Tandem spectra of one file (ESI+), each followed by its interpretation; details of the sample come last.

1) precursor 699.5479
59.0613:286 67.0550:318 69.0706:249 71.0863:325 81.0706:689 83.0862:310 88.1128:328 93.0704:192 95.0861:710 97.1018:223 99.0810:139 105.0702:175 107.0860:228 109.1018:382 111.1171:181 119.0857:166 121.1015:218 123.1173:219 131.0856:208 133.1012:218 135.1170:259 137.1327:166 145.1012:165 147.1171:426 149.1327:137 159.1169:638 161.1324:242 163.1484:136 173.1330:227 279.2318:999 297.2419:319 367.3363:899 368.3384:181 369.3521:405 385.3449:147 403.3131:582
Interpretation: Small ions: 147.1171 C11H15+, 109.1018 C8H13+, 95.0861 C7H11+, 88.1128 C5H14N+, 83.0862 C6H11+, 81.0706 C6H9+, 71.0863 C5H11+, 67.0550 C5H7+. Observed at 14.7 min.

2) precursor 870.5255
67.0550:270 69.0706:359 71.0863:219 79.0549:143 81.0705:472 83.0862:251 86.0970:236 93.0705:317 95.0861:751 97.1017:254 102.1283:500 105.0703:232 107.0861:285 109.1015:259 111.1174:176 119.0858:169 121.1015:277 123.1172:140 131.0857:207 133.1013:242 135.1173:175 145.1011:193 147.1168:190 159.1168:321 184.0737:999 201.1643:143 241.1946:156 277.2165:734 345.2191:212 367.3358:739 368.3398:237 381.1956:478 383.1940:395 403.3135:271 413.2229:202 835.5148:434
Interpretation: Small ions: 121.1015 C9H13+, 107.0861 C8H11+, 102.1283 C6H16N+, 95.0861 C7H11+, 93.0705 C7H9+, 81.0705 C6H9+, 69.0706 C5H9+, 67.0550 C5H7+. Observed at 14.7 min.

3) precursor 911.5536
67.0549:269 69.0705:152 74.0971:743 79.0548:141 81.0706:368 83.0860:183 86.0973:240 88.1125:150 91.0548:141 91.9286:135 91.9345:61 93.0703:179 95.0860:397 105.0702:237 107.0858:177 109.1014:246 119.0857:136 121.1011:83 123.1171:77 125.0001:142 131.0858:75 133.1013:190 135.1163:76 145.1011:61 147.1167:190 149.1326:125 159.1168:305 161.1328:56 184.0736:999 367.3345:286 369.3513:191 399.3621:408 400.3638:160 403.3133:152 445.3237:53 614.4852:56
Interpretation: Small ions: 133.1013 C10H13+, 109.1014 C8H13+, 105.0702 C8H9+, 95.0860 C7H11+, 86.0973 C5H12N+, 81.0706 C6H9+, 74.0971 C4H12N+, 67.0549 C5H7+. Observed at 14.7 min.

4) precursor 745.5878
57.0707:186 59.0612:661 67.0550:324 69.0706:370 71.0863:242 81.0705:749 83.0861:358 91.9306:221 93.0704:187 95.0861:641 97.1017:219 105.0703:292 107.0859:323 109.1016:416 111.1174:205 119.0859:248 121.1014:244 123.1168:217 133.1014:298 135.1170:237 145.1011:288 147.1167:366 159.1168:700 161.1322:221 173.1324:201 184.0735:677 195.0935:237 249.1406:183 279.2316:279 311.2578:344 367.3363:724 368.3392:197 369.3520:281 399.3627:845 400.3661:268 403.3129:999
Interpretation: Tentative formulas, best first: C41H82N2O7P+ 0.12. Small ions: 109.1016 C8H13+, 107.0859 C8H11+, 95.0861 C7H11+, 83.0861 C6H11+, 81.0705 C6H9+, 69.0706 C5H9+, 67.0550 C5H7+, 59.0612 C2H7N2+. Observed at 14.7 min.

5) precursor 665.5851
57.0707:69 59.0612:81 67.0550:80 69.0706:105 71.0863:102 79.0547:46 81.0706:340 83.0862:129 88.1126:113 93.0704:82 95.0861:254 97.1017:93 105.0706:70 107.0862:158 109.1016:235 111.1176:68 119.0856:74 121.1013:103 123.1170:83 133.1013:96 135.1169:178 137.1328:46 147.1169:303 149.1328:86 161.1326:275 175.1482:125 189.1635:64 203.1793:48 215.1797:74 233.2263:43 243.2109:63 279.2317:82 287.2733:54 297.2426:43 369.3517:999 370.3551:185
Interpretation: C45H77O3+; most likely C45H76O3 as [M+H]+. No structure assigned. Likely class: Steroids and steroid derivatives. Observed at 14.7 min.

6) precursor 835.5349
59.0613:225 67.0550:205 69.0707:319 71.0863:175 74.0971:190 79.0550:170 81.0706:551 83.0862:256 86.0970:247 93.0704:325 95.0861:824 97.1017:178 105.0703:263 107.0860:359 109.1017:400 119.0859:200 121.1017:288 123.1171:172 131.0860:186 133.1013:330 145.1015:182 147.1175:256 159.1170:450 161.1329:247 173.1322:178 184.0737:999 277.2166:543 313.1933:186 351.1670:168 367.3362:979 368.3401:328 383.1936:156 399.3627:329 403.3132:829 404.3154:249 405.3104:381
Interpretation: Small ions: 159.1170 C12H15+, 133.1013 C10H13+, 109.1017 C8H13+, 107.0860 C8H11+, 95.0861 C7H11+, 93.0704 C7H9+, 81.0706 C6H9+, 69.0707 C5H9+. Observed at 14.8 min.

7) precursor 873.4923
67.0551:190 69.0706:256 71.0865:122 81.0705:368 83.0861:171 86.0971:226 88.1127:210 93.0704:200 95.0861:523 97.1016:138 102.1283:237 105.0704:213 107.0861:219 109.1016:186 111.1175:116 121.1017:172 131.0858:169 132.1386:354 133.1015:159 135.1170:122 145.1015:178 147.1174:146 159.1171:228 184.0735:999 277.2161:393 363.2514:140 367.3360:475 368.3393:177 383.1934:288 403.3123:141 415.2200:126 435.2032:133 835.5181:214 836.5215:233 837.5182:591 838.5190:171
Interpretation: Mass differences fit HCl to 837.5182. Small ions: 159.1171 C12H15+, 132.1386 C7H18NO+, 107.0861 C8H11+, 102.1283 C6H16N+, 95.0861 C7H11+, 86.0971 C5H12N+, 81.0705 C6H9+, 69.0706 C5H9+. Observed at 14.7 min.

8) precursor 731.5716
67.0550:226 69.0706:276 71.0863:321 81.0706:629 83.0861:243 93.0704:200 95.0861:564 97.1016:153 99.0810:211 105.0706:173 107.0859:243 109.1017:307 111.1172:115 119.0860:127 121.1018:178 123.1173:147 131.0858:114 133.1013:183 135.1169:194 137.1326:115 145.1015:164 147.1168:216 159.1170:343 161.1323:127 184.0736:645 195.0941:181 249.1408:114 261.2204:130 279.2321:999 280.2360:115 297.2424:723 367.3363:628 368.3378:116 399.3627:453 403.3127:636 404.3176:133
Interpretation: Tentative formulas, best first: C40H80N2O7P+ 0.15; C45H80O5P+ 0.11. Small ions: 159.1170 C12H15+, 109.1017 C8H13+, 107.0859 C8H11+, 95.0861 C7H11+, 83.0861 C6H11+, 81.0706 C6H9+, 71.0863 C5H11+, 69.0706 C5H9+. Observed at 14.8 min.

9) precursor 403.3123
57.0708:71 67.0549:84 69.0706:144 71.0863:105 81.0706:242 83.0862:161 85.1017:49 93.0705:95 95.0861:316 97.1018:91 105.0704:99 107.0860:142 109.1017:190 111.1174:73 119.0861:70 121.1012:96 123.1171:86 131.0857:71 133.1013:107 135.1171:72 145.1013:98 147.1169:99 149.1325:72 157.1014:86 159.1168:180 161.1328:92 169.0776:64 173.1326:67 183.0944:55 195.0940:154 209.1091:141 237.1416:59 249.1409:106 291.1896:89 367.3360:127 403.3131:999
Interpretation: Tentative formulas, best first: C28H39N2+ 0.11. Mass differences fit HCl to 367.3360. Small ions: 133.1013 C10H13+, 109.1017 C8H13+, 107.0860 C8H11+, 95.0861 C7H11+, 83.0862 C6H11+, 81.0706 C6H9+, 71.0863 C5H11+, 69.0706 C5H9+. Observed at 14.8 min.

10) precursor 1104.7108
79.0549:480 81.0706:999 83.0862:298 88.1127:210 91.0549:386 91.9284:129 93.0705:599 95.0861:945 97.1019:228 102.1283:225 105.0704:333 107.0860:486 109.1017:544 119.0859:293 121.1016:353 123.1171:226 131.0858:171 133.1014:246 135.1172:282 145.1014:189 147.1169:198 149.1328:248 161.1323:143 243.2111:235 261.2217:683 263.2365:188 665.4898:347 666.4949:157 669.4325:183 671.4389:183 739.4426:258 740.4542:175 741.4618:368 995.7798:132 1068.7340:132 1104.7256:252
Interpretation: Mass differences fit HCl to 1068.7340. Small ions: 121.1016 C9H13+, 109.1017 C8H13+, 107.0860 C8H11+, 95.0861 C7H11+, 93.0705 C7H9+, 91.0549 C7H7+, 81.0706 C6H9+, 79.0549 C6H7+. Possible markers: 91.0549 (benzyl or tropylium). Observed at 14.7 min.

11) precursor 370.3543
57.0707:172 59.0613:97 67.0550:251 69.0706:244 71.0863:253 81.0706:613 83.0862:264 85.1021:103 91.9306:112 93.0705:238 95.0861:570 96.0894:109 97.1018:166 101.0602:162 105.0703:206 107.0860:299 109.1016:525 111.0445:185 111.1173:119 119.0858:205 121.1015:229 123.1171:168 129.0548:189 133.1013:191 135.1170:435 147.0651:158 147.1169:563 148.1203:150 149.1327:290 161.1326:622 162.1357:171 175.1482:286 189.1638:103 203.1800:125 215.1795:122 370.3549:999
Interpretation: The ion is C27H45+. Likely class: Steroids and steroid derivatives. What was isolated is the M+1 isotope of that ion. Observed at 14.8 min.

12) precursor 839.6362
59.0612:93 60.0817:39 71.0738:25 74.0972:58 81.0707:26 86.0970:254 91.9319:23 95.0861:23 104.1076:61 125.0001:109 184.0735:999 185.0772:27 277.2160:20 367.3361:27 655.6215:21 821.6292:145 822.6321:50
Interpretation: Mass differences fit H2O to 821.6292. Small ions: 104.1076 C5H14NO+, 86.0970 C5H12N+, 74.0972 C4H12N+, 59.0612 C2H7N2+. Observed at 14.8 min.

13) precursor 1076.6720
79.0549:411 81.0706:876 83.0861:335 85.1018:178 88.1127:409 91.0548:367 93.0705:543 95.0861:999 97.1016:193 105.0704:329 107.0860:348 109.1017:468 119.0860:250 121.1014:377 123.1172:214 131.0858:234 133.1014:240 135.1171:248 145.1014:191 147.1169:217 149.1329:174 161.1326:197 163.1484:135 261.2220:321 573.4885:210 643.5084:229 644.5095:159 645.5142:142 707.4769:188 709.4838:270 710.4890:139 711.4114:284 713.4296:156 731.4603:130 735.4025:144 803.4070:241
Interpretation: Small ions: 121.1014 C9H13+, 109.1017 C8H13+, 95.0861 C7H11+, 93.0705 C7H9+, 91.0548 C7H7+, 88.1127 C5H14N+, 81.0706 C6H9+, 79.0549 C6H7+. Possible markers: 91.0548 (benzyl or tropylium). Observed at 14.8 min.

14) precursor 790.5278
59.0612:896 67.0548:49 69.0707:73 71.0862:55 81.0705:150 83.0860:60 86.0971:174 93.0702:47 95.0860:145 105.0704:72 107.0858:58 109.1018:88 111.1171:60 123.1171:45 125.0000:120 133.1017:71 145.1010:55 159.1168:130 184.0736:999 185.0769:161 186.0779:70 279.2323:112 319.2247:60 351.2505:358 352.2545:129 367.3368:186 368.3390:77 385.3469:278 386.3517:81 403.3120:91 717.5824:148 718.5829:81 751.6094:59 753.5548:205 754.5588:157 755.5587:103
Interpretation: Tentative composition C41H77NO11P+. This scan alone may not settle the call. Observed at 14.8 min.
Possible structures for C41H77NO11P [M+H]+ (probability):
  0.05 CCCCCCCCCCCCCCC(=O)OCC(COP(=O)(O)OCC[N+](C)(C)C)OC(=O)CC=CCC1C(O)CC(O)C1C=CC(O)CCCCC
  0.05 CCCCCCCCCCCCCCC(=O)OC(COC(=O)CC=CCC1C(O)CC(O)C1C=CC(O)CCCCC)COP(=O)(O)OCC[N+](C)(C)C
  0.03 CCCCCCCCCCCCCCCC(=O)OCC(COP(=O)(O)OCC[N+](C)(C)C)OC(=O)CCCCCCCC(C=CC=O)OC1CCCCO1
  0.87 other

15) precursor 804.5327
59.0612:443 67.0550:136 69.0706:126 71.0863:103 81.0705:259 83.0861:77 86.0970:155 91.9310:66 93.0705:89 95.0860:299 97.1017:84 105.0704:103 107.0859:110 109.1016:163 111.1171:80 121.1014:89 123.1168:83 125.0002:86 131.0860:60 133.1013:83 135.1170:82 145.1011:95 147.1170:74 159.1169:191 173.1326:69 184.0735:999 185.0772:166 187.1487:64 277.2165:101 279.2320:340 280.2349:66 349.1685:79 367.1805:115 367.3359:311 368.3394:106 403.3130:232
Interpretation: Tentative composition C42H79NO11P+. This scan alone may not settle the call. Observed at 14.8 min.
Possible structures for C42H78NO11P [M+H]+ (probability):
  0.08 CCCCC=CCCCCCCCC(=O)OC(COC(=O)CCCCCCC1C(O)CC(O)C1C=CC(O)CCCCC)COP(=O)([O-])OCC[N+](C)(C)C
  0.06 CCCCC=CCCCCCCCC(=O)OCC(COP(=O)([O-])OCC[N+](C)(C)C)OC(=O)CCCCCCC1C(O)CC(O)C1C=CC(O)CCCCC
  0.86 other

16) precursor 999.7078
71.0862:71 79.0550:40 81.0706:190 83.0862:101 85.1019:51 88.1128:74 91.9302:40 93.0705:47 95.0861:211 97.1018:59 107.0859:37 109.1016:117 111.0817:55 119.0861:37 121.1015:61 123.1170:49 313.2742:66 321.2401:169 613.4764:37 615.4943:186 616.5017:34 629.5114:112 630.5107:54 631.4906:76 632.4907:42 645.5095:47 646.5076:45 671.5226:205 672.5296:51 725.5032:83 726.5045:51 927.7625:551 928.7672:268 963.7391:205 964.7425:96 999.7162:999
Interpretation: Mass differences fit HCl to 963.7391. Small ions: 121.1015 C9H13+, 109.1016 C8H13+, 97.1018 C7H13+, 95.0861 C7H11+, 88.1128 C5H14N+, 83.0862 C6H11+, 81.0706 C6H9+, 71.0862 C5H11+. Observed at 14.8 min.

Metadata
Sample origin: Homo sapiens
Acquired on: Q-Exactive
Preparation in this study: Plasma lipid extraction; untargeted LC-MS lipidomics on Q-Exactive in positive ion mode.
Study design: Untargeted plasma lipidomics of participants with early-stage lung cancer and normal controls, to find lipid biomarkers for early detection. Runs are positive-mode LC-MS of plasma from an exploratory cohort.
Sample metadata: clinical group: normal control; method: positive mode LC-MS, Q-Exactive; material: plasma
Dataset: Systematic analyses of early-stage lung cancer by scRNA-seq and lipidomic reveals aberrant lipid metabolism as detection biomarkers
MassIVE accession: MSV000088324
